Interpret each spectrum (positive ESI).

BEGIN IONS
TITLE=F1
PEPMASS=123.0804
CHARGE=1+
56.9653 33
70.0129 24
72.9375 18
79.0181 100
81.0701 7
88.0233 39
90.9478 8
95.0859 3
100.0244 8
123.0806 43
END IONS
Ion C8H11O+, likely [M+H]+ of C8H10O; structure open. Retention time: 382 s.

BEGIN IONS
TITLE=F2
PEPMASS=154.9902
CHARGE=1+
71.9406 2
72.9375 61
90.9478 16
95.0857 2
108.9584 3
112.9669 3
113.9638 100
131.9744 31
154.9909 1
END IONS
Reads as inorganic or metal-containing ion. Retention time: 409 s.

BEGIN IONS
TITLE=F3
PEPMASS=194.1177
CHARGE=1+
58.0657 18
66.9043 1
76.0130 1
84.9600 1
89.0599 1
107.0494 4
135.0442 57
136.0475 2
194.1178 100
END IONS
[M]+ of C11H16NO2; best candidate, uncertain: (4-carboxyphenyl)methyl-trimethylazanium, C[N+](C)(C)Cc1ccc(C(=O)O)cc1. Retention time: 376 s.
Candidates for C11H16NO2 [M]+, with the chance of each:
(4-carboxyphenyl)methyl-trimethylazanium, C[N+](C)(C)Cc1ccc(C(=O)O)cc1, p=58%
(3-carboxyphenyl)methyl-trimethylazanium, C[N+](C)(C)Cc1cccc(C(=O)O)c1, p=6%
other, p=36%
Assigned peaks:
58.0657: C3H8N+
107.0494: C7H7O+ (C4H9NO lost)
135.0442: C8H7O2+ (C3H9N lost)
194.1178: C11H16NO2+ precursor

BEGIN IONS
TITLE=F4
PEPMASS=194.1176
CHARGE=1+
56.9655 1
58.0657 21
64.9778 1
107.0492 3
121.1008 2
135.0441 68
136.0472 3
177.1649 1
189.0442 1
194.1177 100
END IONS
[M]+ of C11H16NO2; best candidate, uncertain: (4-carboxyphenyl)methyl-trimethylazanium, C[N+](C)(C)Cc1ccc(C(=O)O)cc1. Retention time: 407 s.
Candidates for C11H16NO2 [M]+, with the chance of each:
(4-carboxyphenyl)methyl-trimethylazanium, C[N+](C)(C)Cc1ccc(C(=O)O)cc1, p=57%
(3-carboxyphenyl)methyl-trimethylazanium, C[N+](C)(C)Cc1cccc(C(=O)O)c1, p=6%
other, p=37%
Assigned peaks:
58.0657: C3H8N+
107.0492: C7H7O+ (C4H9NO lost)
135.0441: C8H7O2+ (C3H9N lost)
194.1177: C11H16NO2+ precursor

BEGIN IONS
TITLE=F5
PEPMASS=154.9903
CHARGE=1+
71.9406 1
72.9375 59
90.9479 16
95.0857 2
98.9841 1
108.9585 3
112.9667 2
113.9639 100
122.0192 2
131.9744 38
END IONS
Reads as inorganic or metal-containing ion. Retention time: 374 s.

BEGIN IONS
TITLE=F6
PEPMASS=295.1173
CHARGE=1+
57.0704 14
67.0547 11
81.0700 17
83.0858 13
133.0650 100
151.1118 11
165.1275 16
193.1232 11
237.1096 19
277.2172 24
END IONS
Tentative composition C15H19O6+. Retention time: 331 s.
Assigned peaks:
57.0704: C4H9+
67.0547: C5H7+
81.0700: C6H9+
83.0858: C6H11+
133.0650: C9H9O+
151.1118: C10H15O+
165.1275: C11H17O+
193.1232: C12H17O2+

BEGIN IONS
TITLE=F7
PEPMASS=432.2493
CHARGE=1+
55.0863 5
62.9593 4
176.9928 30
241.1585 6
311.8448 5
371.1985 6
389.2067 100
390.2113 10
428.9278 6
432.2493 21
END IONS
Likely the lipid LPE O-14:1 (C19H40NO6P, [M+Na]+). Retention time: 343 s.
Assigned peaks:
176.9928: C3H7NaO5P+
241.1585: C17H21O+
389.2067: C17H35NaO6P+ (C2H5N lost)
432.2493: C19H40NNaO6P+ precursor

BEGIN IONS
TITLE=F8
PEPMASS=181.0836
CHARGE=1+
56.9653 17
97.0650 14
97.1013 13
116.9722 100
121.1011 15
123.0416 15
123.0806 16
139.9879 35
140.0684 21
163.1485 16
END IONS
Tentative composition C8H14NaO3+. This spectrum alone may not be enough to confirm it. Some main peaks are unassigned, so the spectrum may be mixed. Retention time: 424 s.

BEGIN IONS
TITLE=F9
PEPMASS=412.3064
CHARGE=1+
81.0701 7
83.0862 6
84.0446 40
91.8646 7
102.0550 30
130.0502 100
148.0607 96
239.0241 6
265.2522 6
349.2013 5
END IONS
A weak lead: FA 18:1 amide of glutamic acid, C23H41NO5, [M+H]+. Retention time: 359 s.
Assigned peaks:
81.0701: C6H9+
83.0862: C6H11+
84.0446: C4H6NO+
102.0550: C4H8NO2+
130.0502: C5H8NO3+
148.0607: C5H10NO4+
265.2522: C18H33O+

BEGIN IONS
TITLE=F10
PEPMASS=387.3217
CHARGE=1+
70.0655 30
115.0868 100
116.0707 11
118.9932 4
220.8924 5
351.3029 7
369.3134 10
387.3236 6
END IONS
[M+H]+ of C21H42N2O4; a weak lead is 3-hydroxyhexadecanoyl ornithine, CCCCCCCCCCCCCC(O)CC(=O)NC(CCCN)C(=O)O or something close to it. Class: Carboxylic acids and derivatives. Retention time: 329 s.
Candidates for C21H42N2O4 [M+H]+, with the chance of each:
3-hydroxyhexadecanoyl ornithine, CCCCCCCCCCCCCC(O)CC(=O)NC(CCCN)C(=O)O, p=56%
other, p=44%
Assigned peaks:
70.0655: C4H8N+
115.0868: C5H11N2O+
116.0707: C5H10NO2+
387.3236: C21H43N2O4+ precursor

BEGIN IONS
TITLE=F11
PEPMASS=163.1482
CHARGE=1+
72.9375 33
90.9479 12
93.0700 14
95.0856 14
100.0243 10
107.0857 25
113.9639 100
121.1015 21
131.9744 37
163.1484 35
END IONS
Ion formula C12H19+; adduct and structure open. This scan alone may not settle the call. Some main peaks are unassigned, so the spectrum may be mixed. Retention time: 415 s.

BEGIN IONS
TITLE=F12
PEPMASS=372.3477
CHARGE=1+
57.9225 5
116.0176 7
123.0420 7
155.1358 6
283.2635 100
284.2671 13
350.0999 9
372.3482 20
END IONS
Tentative composition C22H46NO3+. Retention time: 418 s.
Assigned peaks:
283.2635: C18H35O2+ (C4H11NO lost)
372.3482: C22H46NO3+ precursor

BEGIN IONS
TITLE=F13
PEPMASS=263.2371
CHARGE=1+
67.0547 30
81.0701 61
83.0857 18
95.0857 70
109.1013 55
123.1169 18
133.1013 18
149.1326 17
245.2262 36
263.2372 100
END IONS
Ion formula C18H31O+; adduct and structure open. Class: Fatty Acyls. Retention time: 419 s.
Assigned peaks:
67.0547: C5H7+
81.0701: C6H9+
83.0857: C6H11+
95.0857: C7H11+
109.1013: C8H13+
123.1169: C9H15+
133.1013: C10H13+
149.1326: C11H17+
245.2262: C18H29+ (H2O lost)
263.2372: C18H31O+ precursor

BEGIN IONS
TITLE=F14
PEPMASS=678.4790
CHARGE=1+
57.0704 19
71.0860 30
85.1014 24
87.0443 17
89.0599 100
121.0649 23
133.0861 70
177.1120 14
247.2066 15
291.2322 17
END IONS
[M+NH4]+ of C35H64O11; a weak lead is CC(C)CCCCCCc1ccc(OCCOCCOCCOCCOCCOCCOCCOCCOCCOCCO)cc1 or something close to it. Class: Phenol ethers. Retention time: 408 s.
Candidates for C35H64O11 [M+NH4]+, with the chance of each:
CCCCCCCCCc1ccc(OCCOCCOCCOCCOCCOCCOCCOCCOCCOCCO)cc1, p=29%
CCCCCCC(C)(C)c1ccc(OCCOCCOCCOCCOCCOCCOCCOCCOCCOCCO)cc1, p=14%
CC(C)C(C)CC(C)(C)c1ccc(OCCOCCOCCOCCOCCOCCOCCOCCOCCOCCO)cc1, p=6%
CC(C)CCCCCCc1ccc(OCCOCCOCCOCCOCCOCCOCCOCCOCCOCCO)cc1, p=3%
other, p=48%
Assigned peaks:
57.0704: C4H9+
71.0860: C5H11+
85.1014: C6H13+
87.0443: C4H7O2+
89.0599: C4H9O2+
121.0649: C8H9O+
133.0861: C6H13O3+
177.1120: C8H17O4+
247.2066: C17H27O+
291.2322: C19H31O2+

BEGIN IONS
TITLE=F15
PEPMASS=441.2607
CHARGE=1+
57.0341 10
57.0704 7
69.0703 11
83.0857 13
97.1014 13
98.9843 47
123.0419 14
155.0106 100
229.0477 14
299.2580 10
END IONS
A weak lead: LPG O-14:1, C20H41O8P, [M+H]+. Retention time: 355 s.
Assigned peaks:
57.0341: C3H5O+
57.0704: C4H9+
69.0703: C5H9+
83.0857: C6H11+
97.1014: C7H13+
98.9843: H4O4P+
155.0106: C3H8O5P+
229.0477: C6H14O7P+
299.2580: C18H35O3+

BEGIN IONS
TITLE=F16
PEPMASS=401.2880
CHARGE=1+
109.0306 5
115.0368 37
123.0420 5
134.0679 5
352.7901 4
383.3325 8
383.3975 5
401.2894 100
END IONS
Ion C20H42NaO6+, likely [M+Na]+ of C20H42O6; structure open. This scan alone may not settle the call. Retention time: 361 s.
Assigned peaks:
115.0368: C3H8NaO3+
401.2894: C20H42NaO6+ precursor

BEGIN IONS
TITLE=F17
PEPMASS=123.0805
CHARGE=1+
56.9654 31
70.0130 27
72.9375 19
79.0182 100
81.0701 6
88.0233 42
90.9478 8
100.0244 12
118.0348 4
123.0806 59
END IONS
Ion C8H11O+, likely [M+H]+ of C8H10O; structure open. Retention time: 320 s.

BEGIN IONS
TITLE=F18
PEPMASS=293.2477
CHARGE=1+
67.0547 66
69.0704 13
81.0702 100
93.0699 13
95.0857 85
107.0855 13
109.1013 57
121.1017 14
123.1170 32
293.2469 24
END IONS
A weak lead: FA 18:3 methyl ester, C19H32O2, [M+H]+. Retention time: 430 s.
Assigned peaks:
67.0547: C5H7+
69.0704: C5H9+
81.0702: C6H9+
93.0699: C7H9+
95.0857: C7H11+
107.0855: C8H11+
109.1013: C8H13+
121.1017: C9H13+
123.1170: C9H15+
293.2469: C19H33O2+ precursor

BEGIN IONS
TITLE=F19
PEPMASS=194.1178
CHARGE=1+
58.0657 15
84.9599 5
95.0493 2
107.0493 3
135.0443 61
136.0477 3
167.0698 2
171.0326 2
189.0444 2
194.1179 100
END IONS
[M]+ of C11H16NO2; best candidate, uncertain: (4-carboxyphenyl)methyl-trimethylazanium, C[N+](C)(C)Cc1ccc(C(=O)O)cc1. Retention time: 345 s.
Candidates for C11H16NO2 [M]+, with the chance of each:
(4-carboxyphenyl)methyl-trimethylazanium, C[N+](C)(C)Cc1ccc(C(=O)O)cc1, p=56%
(3-carboxyphenyl)methyl-trimethylazanium, C[N+](C)(C)Cc1cccc(C(=O)O)c1, p=6%
other, p=38%
Assigned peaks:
58.0657: C3H8N+
107.0493: C7H7O+ (C4H9NO lost)
135.0443: C8H7O2+ (C3H9N lost)
194.1179: C11H16NO2+ precursor

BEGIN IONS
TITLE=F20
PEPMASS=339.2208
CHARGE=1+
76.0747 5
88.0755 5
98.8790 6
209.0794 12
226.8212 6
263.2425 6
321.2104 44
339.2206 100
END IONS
Mass differences fit H2O to 321.2104. By mass alone: 88.0755 C4H10NO+. Ranked ion formulas (unconfirmed): C17H31N4OS+ (51% of fragment height). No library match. Retention time: 413 s.

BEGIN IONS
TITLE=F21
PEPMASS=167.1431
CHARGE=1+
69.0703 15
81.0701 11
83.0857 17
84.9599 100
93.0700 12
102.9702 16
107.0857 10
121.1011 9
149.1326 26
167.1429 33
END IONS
Ion formula C11H19O+; adduct and structure open. Some main peaks are unassigned, so the spectrum may be mixed. Retention time: 322 s.

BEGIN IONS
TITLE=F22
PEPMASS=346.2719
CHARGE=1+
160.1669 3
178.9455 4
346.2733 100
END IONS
Ion formula C20H37NNaO2+; adduct and structure open. This ion alone may not settle the call. Retention time: 411 s.

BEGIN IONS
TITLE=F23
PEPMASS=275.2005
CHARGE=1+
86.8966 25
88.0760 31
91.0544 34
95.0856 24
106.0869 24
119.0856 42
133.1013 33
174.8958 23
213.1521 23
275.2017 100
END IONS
Tentative composition C18H27O2+. Retention time: 424 s.
Assigned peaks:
91.0544: C7H7+
95.0856: C7H11+
119.0856: C9H11+
133.1013: C10H13+
275.2017: C18H27O2+ precursor

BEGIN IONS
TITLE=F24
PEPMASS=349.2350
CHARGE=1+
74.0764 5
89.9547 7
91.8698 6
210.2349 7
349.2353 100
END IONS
Ion formula C19H34NaO4+; adduct and structure open. This ion alone may not settle the call. Retention time: 398 s.

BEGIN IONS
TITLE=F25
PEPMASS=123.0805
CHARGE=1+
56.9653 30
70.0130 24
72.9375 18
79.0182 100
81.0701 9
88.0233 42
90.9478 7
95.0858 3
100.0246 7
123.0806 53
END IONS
Ion C8H11O+, likely [M+H]+ of C8H10O; structure open. Retention time: 413 s.

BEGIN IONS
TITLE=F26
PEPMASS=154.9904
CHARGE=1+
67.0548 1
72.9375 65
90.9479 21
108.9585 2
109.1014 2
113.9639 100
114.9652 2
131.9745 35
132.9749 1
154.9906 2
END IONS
Reads as inorganic or metal-containing ion. Retention time: 343 s.

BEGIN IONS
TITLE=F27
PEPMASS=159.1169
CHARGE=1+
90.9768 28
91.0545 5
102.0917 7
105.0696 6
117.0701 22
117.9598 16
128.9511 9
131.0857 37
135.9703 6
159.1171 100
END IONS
Ion formula C12H15+; adduct and structure open. This scan alone may not settle the call. Retention time: 322 s.

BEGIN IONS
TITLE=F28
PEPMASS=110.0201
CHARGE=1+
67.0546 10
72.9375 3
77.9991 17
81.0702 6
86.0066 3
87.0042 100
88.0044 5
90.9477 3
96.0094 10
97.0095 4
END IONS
No confident formula. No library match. Retention time: 414 s.

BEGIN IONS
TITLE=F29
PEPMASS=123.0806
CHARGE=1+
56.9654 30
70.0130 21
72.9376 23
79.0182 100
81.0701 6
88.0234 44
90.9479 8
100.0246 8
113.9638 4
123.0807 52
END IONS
Ion C8H11O+, likely [M+H]+ of C8H10O; structure open. Retention time: 351 s.

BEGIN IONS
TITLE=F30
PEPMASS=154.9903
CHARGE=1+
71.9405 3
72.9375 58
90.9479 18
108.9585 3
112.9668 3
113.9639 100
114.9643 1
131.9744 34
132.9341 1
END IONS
Reads as inorganic or metal-containing ion. Retention time: 442 s.

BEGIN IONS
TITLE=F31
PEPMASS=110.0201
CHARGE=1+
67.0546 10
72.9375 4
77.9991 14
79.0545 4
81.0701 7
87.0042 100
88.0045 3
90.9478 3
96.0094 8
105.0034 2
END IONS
No confident formula. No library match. Retention time: 321 s.

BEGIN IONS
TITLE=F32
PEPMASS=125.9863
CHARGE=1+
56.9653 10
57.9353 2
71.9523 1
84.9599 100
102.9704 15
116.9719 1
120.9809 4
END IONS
Probably not a sample metabolite as such: calcium adduct ion, CaC3H4NO2+. Retention time: 378 s.

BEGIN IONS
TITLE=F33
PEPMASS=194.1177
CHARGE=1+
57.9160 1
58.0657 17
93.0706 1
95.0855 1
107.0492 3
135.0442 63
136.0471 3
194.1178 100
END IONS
[M]+ of C11H16NO2; best candidate, uncertain: (4-carboxyphenyl)methyl-trimethylazanium, C[N+](C)(C)Cc1ccc(C(=O)O)cc1. Retention time: 437 s.
Candidates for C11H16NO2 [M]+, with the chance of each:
(4-carboxyphenyl)methyl-trimethylazanium, C[N+](C)(C)Cc1ccc(C(=O)O)cc1, p=58%
(3-carboxyphenyl)methyl-trimethylazanium, C[N+](C)(C)Cc1cccc(C(=O)O)c1, p=6%
other, p=36%
Assigned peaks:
58.0657: C3H8N+
107.0492: C7H7O+ (C4H9NO lost)
135.0442: C8H7O2+ (C3H9N lost)
194.1178: C11H16NO2+ precursor

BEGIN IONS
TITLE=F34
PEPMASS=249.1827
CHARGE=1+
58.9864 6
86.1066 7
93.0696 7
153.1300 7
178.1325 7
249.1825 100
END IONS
Tentative composition C14H26NaO2+. Retention time: 329 s.

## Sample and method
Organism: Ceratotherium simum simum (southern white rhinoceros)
Mass spectrometer: Q Exactive
Study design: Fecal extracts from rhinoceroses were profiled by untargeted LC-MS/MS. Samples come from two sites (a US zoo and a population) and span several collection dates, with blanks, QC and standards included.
Sample: method: C18 reverse phase, positive ESI, Q Exactive; extract: methanol-water (1:1); latitude and longitude as deposited: 32.88 N, 117.23 W; health: healthy; setting: zoo; material: feces; sex: female
Dataset: SD Zoo - Rhino fecal samples 2019
MassIVE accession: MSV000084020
